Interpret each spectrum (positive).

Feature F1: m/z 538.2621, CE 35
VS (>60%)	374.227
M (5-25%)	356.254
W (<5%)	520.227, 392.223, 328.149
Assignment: Ranked ion formulas (unconfirmed): C31H40NO5S+ (score 0.10, explains 89%). Observed at 65.4 min.

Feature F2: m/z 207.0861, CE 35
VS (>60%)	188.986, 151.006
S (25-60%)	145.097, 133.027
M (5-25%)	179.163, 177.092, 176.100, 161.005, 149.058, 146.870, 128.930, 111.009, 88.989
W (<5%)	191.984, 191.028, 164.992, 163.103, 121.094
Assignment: Ion formula C8H15O6+; adduct and structure open. This scan alone may not settle the call. Some main peaks are unassigned, so the spectrum may be mixed. The spectrum may be mixed. Observed at 65.9 min.

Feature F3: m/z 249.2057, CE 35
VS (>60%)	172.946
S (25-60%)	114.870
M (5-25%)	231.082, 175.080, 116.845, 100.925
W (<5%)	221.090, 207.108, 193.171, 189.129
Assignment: Ion formula C13H29O4+; adduct and structure open. This scan alone may not settle the call. Some main peaks are unassigned, so the spectrum may be mixed. The spectrum may be mixed. Observed at 66.2 min.

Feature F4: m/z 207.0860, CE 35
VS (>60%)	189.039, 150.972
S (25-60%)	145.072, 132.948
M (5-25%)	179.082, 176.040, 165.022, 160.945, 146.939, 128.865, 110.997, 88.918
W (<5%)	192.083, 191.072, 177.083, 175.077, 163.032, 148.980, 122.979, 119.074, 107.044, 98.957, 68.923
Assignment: Ion formula C8H15O6+; adduct and structure open. This scan alone may not settle the call. Some main peaks are unassigned, so the spectrum may be mixed. Observed at 66.4 min.

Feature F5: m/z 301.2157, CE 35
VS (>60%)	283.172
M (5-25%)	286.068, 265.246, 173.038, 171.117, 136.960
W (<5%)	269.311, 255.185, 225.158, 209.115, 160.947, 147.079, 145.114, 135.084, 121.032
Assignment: Ion formula probably C20H29O2+. This scan alone may not settle the call. Some main peaks are unassigned, so the spectrum may be mixed. Observed at 66.8 min.

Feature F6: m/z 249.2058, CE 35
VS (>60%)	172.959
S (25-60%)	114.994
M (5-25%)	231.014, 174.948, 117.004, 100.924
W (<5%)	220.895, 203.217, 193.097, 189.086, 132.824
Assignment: Ion formula C13H29O4+; adduct and structure open. This scan alone may not settle the call. Some main peaks are unassigned, so the spectrum may be mixed. Observed at 67.4 min.

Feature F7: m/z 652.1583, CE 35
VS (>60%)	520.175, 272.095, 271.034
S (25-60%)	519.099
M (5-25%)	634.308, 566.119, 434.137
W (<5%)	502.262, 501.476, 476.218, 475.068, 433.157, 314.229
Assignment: Ion formula C29H31O17+; adduct and structure open. The selected precursor is its M+1 isotope peak. Observed at 68.6 min.

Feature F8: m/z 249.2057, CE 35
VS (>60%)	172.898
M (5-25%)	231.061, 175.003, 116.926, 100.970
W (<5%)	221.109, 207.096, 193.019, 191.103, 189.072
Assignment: Ion formula C13H29O4+; adduct and structure open. This scan alone may not settle the call. Some main peaks are unassigned, so the spectrum may be mixed. Observed at 69.6 min.

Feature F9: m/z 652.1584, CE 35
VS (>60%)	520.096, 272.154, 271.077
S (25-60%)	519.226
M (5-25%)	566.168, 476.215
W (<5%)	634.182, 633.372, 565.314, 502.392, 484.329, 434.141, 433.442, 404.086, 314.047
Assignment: Ion formula probably C29H31O17+. The selected precursor is its M+1 isotope peak. Observed at 69.7 min.

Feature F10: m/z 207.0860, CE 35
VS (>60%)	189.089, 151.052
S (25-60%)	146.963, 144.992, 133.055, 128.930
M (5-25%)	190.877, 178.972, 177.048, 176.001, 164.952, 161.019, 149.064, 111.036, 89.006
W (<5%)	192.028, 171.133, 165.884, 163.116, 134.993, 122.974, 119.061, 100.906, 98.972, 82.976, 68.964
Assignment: Ion formula C8H15O6+; adduct and structure open. This scan alone may not settle the call. Some main peaks are unassigned, so the spectrum may be mixed. The spectrum may be mixed. Observed at 69.9 min.

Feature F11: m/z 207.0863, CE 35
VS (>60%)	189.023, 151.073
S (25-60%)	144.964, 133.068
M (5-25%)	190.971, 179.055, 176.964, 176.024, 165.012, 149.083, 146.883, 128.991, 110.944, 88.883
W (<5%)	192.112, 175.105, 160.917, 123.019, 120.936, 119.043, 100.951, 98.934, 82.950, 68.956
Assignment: Ion formula C8H15O6+; adduct and structure open. This scan alone may not settle the call. Some main peaks are unassigned, so the spectrum may be mixed. The spectrum may be mixed. Observed at 71.1 min.

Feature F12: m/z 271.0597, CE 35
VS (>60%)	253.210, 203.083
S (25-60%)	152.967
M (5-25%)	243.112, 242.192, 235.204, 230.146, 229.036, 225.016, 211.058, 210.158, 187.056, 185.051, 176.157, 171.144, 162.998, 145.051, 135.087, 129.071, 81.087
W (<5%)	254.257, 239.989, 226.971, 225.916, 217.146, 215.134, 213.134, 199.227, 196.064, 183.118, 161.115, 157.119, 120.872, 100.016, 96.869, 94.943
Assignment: Ion formula C15H11O5+; adduct and structure open. May be an in-source fragment. Some main peaks are unassigned, so the spectrum may be mixed. Observed at 71.5 min.

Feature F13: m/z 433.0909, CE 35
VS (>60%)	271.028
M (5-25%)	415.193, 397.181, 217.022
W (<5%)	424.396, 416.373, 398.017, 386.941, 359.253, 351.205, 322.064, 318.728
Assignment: Ion formula probably C24H17O8+. This ion alone may not settle the call. Some main peaks are unassigned, so the spectrum may be mixed. Observed at 71.9 min.

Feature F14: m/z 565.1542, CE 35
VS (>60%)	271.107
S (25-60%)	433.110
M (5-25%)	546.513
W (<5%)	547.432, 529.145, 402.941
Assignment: Ranked ion formulas (unconfirmed): C18H35N2O14P2+ (score 0.13, explains 65%). Observed at 72.4 min.

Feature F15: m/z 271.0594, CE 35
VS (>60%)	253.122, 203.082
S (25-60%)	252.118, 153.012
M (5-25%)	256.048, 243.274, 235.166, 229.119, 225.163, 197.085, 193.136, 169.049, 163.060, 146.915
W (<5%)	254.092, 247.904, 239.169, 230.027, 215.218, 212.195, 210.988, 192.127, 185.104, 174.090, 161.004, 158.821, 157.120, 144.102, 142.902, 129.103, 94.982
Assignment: Ion formula probably C15H11O5+. May be an in-source fragment. Some main peaks are unassigned, so the spectrum may be mixed. Observed at 72.5 min.

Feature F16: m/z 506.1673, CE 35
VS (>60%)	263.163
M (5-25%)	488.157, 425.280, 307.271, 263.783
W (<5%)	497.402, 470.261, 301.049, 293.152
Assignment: Ranked ion formulas (unconfirmed): C23H29N3O8P+ (score 0.25, explains 49%). Observed at 73.3 min.

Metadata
Listed for the study as a whole: Petroselinum crispum, blank sample
Instrument: LTQ-FT (Thermo Fisher Scientific)
This injection: cultivar: Paramount; treatment: greenhouse grown, 34S labeled; organism: Petroselinum crispum; tissue: shoot
Project: LC-MS analysis of parsley
Repository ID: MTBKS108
